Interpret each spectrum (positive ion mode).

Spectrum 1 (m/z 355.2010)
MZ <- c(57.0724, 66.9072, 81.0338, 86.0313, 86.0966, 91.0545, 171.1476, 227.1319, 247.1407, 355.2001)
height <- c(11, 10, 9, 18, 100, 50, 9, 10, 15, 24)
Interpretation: Tentative composition C21H27N2O3+. A better scan would help confirm this. Observed at 12.8 min.
Peak assignments: 81.0338 = C5H5O+; 86.0966 = C5H12N+; 91.0545 = C7H7+; 171.1476 = C9H19N2O+; 355.2001 = precursor

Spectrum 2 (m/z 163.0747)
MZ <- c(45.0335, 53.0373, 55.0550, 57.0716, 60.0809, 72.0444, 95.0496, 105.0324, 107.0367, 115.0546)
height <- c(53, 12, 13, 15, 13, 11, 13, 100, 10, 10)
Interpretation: Ion C10H11O2+, likely [M+H]+ of C10H10O2; structure open. Observed at 13.0 min.
Ranked candidates for C10H10O2 [M+H]+: Benzoylacetone, CC(=O)CC(=O)c1ccccc1 18%; Allyl benzoate, C=CCOC(=O)c1ccccc1 14%; cyclopropyl benzoate, O=C(OC1CC1)c1ccccc1 4%; other 64%
Peak assignments: 45.0335 = C2H5O+; 53.0373 = C4H5+; 55.0550 = C4H7+; 95.0496 = C6H7O+ (C4H4O lost); 105.0324 = C7H5O+ (C3H6O lost); 115.0546 = C9H7+ (CH4O2 lost)

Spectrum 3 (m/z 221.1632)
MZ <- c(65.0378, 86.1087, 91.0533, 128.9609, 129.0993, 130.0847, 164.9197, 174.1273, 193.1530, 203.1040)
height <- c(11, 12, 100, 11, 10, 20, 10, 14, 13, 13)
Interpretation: Ion C13H21N2O+, likely [M+H]+ of C13H20N2O; structure open. Observed at 13.0 min.
Ranked candidates for C13H20N2O [M+H]+: 4-(aminomethyl)-1-benzylpiperidin-4-ol, NCC1(O)CCN(Cc2ccccc2)CC1 8%; CC1NCCN(Cc2ccccc2)CC1O (in silico) 6%; CC1(O)CCN(Cc2ccccc2)CC1N (in silico) 3%; other 83%
Peak assignments: 65.0378 = C5H5+; 91.0533 = C7H7+; 174.1273 = C12H16N+ (CH5NO lost)

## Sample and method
Sample origin: Nepenthes x ventrata
Instrument: Bruker Daltonics maXis series
Preparation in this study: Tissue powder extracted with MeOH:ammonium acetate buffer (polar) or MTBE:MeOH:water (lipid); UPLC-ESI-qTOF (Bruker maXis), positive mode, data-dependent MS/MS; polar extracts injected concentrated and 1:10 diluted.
Material: leaf blade
Extract: non-polar (MTBE)
Time: 0 h
Treatment: untreated (no prey)
Method: diluted 1:10 injection, positive mode
Dataset: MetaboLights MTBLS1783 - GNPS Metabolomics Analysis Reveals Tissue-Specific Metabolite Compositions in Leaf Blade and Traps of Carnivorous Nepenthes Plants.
Tags: GNPS Metabolomics MetaboLights
MassIVE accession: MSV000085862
